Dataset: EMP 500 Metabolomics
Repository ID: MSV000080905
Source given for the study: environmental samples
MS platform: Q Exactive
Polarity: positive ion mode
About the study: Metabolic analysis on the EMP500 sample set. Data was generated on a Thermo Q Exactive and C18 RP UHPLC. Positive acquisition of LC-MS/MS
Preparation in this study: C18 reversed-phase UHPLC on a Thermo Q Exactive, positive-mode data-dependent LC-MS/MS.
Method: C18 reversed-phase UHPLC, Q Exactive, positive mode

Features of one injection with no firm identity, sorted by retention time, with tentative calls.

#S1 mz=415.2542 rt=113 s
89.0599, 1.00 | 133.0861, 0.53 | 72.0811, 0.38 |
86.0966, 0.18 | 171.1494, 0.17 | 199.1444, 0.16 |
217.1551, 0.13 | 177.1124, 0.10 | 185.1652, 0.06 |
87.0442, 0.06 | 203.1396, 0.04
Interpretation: Low-mass fragments fit 89.0599 C4H9O2+, 87.0442 C4H7O2+, 86.0966 C5H12N+, 72.0811 C4H10N+. Often a marker: 89.0599 (polyethylene glycol unit), 86.0966 (leucine or isoleucine immonium); isomers are possible. Ranked ion formulas (unconfirmed): C19H35N4O6+, score 0.11. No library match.

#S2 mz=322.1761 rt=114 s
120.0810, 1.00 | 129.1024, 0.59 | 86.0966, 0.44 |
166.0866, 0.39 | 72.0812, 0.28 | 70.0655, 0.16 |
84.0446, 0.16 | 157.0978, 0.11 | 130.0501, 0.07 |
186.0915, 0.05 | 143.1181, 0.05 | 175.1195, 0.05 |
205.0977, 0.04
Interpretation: Likely formula C16H23N3O4 ([M+H]+, ion C16H24N3O4+).
Peak assignments: 70.0655: C4H8N+; 72.0812: C4H10N+; 84.0446: C4H6NO+; 86.0966: C5H12N+; 120.0810: C8H10N+; 129.1024: C6H13N2O+ loss of C10H11NO3; 130.0501: C5H8NO3+ loss of C11H16N2O; 143.1181: C7H15N2O+ loss of C9H9NO3; 157.0978: C7H13N2O2+ loss of C9H11NO2; 166.0866: C9H12NO2+ loss of C7H12N2O2; 186.0915: C12H12NO+ loss of C4H12N2O3; 205.0977: C11H13N2O2+ loss of C5H11NO2

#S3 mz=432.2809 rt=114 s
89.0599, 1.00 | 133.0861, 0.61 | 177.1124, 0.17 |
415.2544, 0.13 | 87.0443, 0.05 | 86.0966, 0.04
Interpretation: Likely Nonaethylene glycol, OCCOCCOCCOCCOCCOCCOCCOCCOCCO (C18H38O10, [M+NH4]+). Likely class: Organooxygen compounds.
Possible structures for C18H38O10 [M+NH4]+ (probability): Nonaethylene glycol, OCCOCCOCCOCCOCCOCCOCCOCCOCCO, p=0.88; none of these, p=0.12
Peak assignments: 87.0443: C4H7O2+; 89.0599: C4H9O2+ (piece *CCOCCO); 133.0861: C6H13O3+ (piece *CCOCCOCCO); 177.1124: C8H17O4+ (piece *CCOCCOCCOCCO); 415.2544: C18H39O10+ loss of NH3

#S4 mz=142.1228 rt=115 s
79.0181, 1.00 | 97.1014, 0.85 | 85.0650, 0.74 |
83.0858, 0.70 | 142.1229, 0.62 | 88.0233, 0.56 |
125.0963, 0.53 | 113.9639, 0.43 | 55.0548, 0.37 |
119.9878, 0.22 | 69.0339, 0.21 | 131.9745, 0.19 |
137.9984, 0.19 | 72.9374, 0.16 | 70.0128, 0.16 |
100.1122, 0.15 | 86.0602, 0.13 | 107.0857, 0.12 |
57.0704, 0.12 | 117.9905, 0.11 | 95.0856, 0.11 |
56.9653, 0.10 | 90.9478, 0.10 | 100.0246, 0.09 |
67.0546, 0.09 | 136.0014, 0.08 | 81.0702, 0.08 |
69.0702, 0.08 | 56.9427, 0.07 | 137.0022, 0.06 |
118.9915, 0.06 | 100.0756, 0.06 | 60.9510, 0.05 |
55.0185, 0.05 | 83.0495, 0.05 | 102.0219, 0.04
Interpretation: Composition C8H16NO+; not identified further.
Peak assignments: 55.0185: C3H3O+ loss of C5H13N; 55.0548: C4H7+ loss of C4H9NO; 57.0704: C4H9+ loss of C4H7NO; 67.0546: C5H7+ loss of C3H9NO; 69.0339: C4H5O+ loss of C4H11N; 69.0702: C5H9+ loss of C3H7NO; 81.0702: C6H9+ loss of C2H7NO; 83.0495: C5H7O+ loss of C3H9N; 83.0858: C6H11+ loss of C2H5NO; 85.0650: C5H9O+ loss of C3H7N; 86.0602: C4H8NO+ loss of C4H8; 95.0856: C7H11+ loss of CH5NO; 97.1014: C7H13+ loss of CH3NO; 100.0756: C5H10NO+ loss of C3H6; 100.1122: C6H14N+ loss of C2H2O; 107.0857: C8H11+ loss of H2O + NH3; 125.0963: C8H13O+ loss of NH3; 142.1229: C8H16NO+ precursor

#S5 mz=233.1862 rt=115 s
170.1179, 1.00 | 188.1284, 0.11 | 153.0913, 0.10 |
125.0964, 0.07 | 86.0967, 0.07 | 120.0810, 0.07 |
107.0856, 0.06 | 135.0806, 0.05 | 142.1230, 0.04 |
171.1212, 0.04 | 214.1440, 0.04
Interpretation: Likely formula C11H21NO3 ([M+NH4]+, ion C11H25N2O3+).
Peak assignments: 86.0967: C5H12N+ loss of C6H13NO3; 107.0856: C8H11+ loss of C3H14N2O3; 120.0810: C8H10N+ loss of C3H15NO3; 125.0964: C8H13O+ loss of C3H12N2O2; 142.1230: C8H16NO+ loss of C3H9NO2; 170.1179: C9H16NO2+ loss of C2H9NO; 188.1284: C9H18NO3+ loss of C2H7N

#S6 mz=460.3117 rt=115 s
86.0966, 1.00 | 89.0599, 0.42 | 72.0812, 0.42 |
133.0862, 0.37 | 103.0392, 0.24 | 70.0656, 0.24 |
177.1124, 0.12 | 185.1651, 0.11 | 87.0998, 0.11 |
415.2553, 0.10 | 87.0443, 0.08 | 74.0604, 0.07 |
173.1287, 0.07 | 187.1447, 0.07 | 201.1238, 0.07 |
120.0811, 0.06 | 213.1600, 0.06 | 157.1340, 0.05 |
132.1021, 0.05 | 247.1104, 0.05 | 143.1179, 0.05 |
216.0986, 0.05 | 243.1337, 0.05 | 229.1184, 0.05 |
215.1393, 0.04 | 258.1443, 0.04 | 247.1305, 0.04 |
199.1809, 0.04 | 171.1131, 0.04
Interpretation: Best ion formula, uncertain: C20H46NO10+. A better scan would help confirm this.
Peak assignments: 87.0443: C4H7O2+; 89.0599: C4H9O2+; 103.0392: C4H7O3+; 133.0862: C6H13O3+; 177.1124: C8H17O4+; 415.2553: C18H39O10+ loss of C2H7N

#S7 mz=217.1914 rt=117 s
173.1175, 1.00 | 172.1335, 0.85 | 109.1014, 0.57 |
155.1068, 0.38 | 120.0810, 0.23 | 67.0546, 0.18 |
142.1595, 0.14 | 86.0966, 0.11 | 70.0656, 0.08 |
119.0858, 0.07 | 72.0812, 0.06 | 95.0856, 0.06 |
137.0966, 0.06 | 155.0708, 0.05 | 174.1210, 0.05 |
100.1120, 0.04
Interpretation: Best ion formula, uncertain: C11H25N2O2+. A better scan would help confirm this.
Peak assignments: 67.0546: C5H7+ loss of C6H18N2O2; 70.0656: C4H8N+ loss of C7H17NO2; 72.0812: C4H10N+ loss of C7H15NO2; 86.0966: C5H12N+ loss of C6H13NO2; 95.0856: C7H11+ loss of C4H14N2O2; 100.1120: C6H14N+ loss of C5H11NO2; 109.1014: C8H13+ loss of C3H12N2O2; 119.0858: C9H11+ loss of C2H14N2O2; 142.1595: C9H20N+ loss of C2H5NO2; 172.1335: C9H18NO2+ loss of C2H7N

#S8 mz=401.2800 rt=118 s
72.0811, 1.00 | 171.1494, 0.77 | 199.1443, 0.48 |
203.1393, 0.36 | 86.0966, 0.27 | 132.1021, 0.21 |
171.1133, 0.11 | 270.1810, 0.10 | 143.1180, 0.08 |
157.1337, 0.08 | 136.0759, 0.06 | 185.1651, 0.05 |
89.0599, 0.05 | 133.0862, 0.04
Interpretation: Ranked ion formulas (unconfirmed): C24H37N2O3+, score 0.72. The first would be C24H36N2O3 as [M+H]+. Assuming C24H37N2O3+: main product ions: 203.1393 C9H19N2O3+, 199.1443 C10H19N2O2+, 185.1651 C10H21N2O+, 171.1494 C9H19N2O+, 171.1133 C8H15N2O2+, 157.1337 C8H17N2O+, 143.1180 C7H15N2O+, 136.0759 C8H10NO+, 132.1021 C6H14NO2+, 86.0966 C5H12N+, 72.0811 C4H10N+. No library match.

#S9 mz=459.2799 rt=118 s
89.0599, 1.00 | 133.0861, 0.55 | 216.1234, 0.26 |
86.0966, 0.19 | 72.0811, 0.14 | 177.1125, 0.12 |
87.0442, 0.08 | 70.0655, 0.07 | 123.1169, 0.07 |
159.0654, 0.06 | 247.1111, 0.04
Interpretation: Low-mass fragments fit 123.1169 C9H15+, 89.0599 C4H9O2+, 87.0442 C4H7O2+, 86.0966 C5H12N+, 72.0811 C4H10N+, 70.0655 C4H8N+. Often a marker: 89.0599 (polyethylene glycol unit), 86.0966 (leucine or isoleucine immonium); isomers are possible. Formula: undetermined. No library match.

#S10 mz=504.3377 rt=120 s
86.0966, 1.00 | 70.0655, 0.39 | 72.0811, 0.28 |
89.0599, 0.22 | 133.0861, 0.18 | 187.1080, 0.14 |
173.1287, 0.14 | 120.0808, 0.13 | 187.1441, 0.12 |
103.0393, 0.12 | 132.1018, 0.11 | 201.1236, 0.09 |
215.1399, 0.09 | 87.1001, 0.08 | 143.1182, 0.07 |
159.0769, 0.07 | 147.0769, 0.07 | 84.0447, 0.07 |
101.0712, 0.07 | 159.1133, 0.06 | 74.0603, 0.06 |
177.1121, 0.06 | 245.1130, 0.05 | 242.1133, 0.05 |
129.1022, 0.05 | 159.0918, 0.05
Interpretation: Composition C22H50NO11+; not identified further. A better scan would help confirm this.
Peak assignments: 89.0599: C4H9O2+; 103.0393: C4H7O3+; 133.0861: C6H13O3+; 177.1121: C8H17O4+

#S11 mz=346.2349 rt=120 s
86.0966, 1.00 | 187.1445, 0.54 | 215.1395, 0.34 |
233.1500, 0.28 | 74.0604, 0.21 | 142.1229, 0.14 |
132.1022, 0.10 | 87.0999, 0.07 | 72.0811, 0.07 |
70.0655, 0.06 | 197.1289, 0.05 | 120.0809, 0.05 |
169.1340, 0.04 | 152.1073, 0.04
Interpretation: [M+H]+ of C16H31N3O5; a weak lead is Thr-Leu-Ile, CCC(C)C(NC(=O)C(CC(C)C)NC(=O)C(N)C(C)O)C(=O)O or something close to it.
Possible structures for C16H31N3O5 [M+H]+ (probability): Thr-Ile-Ile, CCC(C)C(NC(=O)C(NC(=O)C(N)C(C)O)C(C)CC)C(=O)O, p=0.13; Thr-Ile-Leu, CCC(C)C(NC(=O)C(N)C(C)O)C(=O)NC(CC(C)C)C(=O)O, p=0.07; Thr-Leu-Ile, CCC(C)C(NC(=O)C(CC(C)C)NC(=O)C(N)C(C)O)C(=O)O, p=0.05; none of these, p=0.75
Peak assignments: 70.0655: C4H8N+; 72.0811: C4H10N+; 74.0604: C3H8NO+; 86.0966: C5H12N+; 120.0809: C8H10N+; 132.1022: C6H14NO2+; 142.1229: C8H16NO+; 152.1073: C9H14NO+ loss of C7H18N2O4; 169.1340: C9H17N2O+ loss of C7H15NO4; 187.1445: C9H19N2O2+ loss of C7H13NO3; 197.1289: C10H17N2O2+ loss of C6H15NO3; 215.1395: C10H19N2O3+ loss of C6H13NO2; 233.1500: C10H21N2O4+ loss of C6H11NO

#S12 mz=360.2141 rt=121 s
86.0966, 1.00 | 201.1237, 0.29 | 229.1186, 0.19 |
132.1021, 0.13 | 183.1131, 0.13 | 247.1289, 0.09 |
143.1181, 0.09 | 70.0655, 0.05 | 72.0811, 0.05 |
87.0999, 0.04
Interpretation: [M+H]+ of C16H29N3O6; a weak lead is Leu-Asp-Ile, CCC(C)C(NC(=O)C(CC(=O)O)NC(=O)C(N)CC(C)C)C(=O)O or something close to it.
Possible structures for C16H29N3O6 [M+H]+ (probability): Ile-Asp-Ile, CCC(C)C(N)C(=O)NC(CC(=O)O)C(=O)NC(C(=O)O)C(C)CC, p=0.13; Leu-Asp-Ile, CCC(C)C(NC(=O)C(CC(=O)O)NC(=O)C(N)CC(C)C)C(=O)O, p=0.08; Ile-Asp-Leu, CCC(C)C(N)C(=O)NC(CC(=O)O)C(=O)NC(CC(C)C)C(=O)O, p=0.06; Leu-Asp-Leu, CC(C)CC(N)C(=O)NC(CC(=O)O)C(=O)NC(CC(C)C)C(=O)O, p=0.06; none of these, p=0.67
Peak assignments: 70.0655: C4H8N+; 72.0811: C4H10N+; 86.0966: C5H12N+; 132.1021: C6H14NO2+; 143.1181: C7H15N2O+; 183.1131: C9H15N2O2+ loss of C7H15NO4; 201.1237: C9H17N2O3+ loss of C7H13NO3; 229.1186: C10H17N2O4+ loss of C6H13NO2; 247.1289: C10H19N2O5+ loss of C6H11NO

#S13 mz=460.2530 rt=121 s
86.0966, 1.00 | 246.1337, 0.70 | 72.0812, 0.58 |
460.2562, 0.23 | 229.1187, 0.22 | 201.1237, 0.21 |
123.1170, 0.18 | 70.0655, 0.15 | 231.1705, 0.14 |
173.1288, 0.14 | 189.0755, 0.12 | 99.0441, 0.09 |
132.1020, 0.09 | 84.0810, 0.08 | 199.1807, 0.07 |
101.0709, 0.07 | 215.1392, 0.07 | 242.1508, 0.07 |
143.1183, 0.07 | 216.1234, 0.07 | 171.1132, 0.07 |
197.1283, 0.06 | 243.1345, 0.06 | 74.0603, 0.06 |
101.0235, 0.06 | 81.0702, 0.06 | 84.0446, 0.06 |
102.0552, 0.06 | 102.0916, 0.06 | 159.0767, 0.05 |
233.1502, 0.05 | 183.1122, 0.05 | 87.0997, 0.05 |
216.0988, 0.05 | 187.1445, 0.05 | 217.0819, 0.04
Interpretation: Likely formula C22H37NO9 ([M+H]+, ion C22H38NO9+). A better scan would help confirm this.
Possible structures for C22H37NO9 [M+H]+ (probability): COC(=O)CCC(=O)OC1CC(C)(C)N(CCOC(=O)CCC(=O)OCCO)C(C)(C)C1 (in silico), p=0.15; none of these, p=0.85
Peak assignments: 70.0655: C4H8N+; 72.0812: C4H10N+; 74.0603: C3H8NO+; 81.0702: C6H9+; 84.0446: C4H6NO+; 84.0810: C5H10N+; 86.0966: C5H12N+; 99.0441: C5H7O2+; 101.0235: C4H5O3+; 102.0552: C4H8NO2+; 102.0916: C5H12NO+; 123.1170: C9H15+; 132.1020: C6H14NO2+; 189.0755: C8H13O5+; 216.1234: C10H18NO4+; 246.1337: C11H20NO5+; 460.2562: C22H38NO9+ precursor

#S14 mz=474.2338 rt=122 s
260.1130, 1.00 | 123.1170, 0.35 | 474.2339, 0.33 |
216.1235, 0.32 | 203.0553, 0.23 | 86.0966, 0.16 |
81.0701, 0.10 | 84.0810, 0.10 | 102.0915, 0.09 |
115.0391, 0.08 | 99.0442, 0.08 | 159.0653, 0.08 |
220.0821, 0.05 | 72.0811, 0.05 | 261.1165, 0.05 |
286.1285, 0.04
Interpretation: Best ion formula, uncertain: C22H36NO10+.
Peak assignments: 72.0811: C4H10N+; 81.0701: C6H9+; 84.0810: C5H10N+; 86.0966: C5H12N+; 99.0442: C5H7O2+; 102.0915: C5H12NO+; 115.0391: C5H7O3+; 123.1170: C9H15+; 159.0653: C7H11O4+; 203.0553: C8H11O6+; 216.1235: C10H18NO4+; 220.0821: C8H14NO6+; 260.1130: C11H18NO6+; 286.1285: C13H20NO6+ loss of C9H16O4; 474.2339: C22H36NO10+ precursor

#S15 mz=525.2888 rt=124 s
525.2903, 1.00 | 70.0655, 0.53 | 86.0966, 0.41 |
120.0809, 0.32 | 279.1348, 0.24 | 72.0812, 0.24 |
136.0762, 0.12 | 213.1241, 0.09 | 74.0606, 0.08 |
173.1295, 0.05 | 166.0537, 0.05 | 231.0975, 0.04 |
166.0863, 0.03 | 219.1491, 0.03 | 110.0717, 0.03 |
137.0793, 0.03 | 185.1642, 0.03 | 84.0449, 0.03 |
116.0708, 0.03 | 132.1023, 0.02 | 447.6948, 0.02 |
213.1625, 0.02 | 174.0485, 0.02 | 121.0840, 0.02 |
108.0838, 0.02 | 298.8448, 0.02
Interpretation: Low-mass fragments fit 136.0762 C8H10NO+, 120.0809 C8H10N+, 86.0966 C5H12N+, 84.0449 C4H6NO+, 74.0606 C3H8NO+, 72.0812 C4H10N+, 70.0655 C4H8N+. Often a marker: 136.0762 (tyrosine immonium), 120.0809 (phenylalanine immonium), 86.0966 (leucine or isoleucine immonium); isomers are possible. Formula: undetermined. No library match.
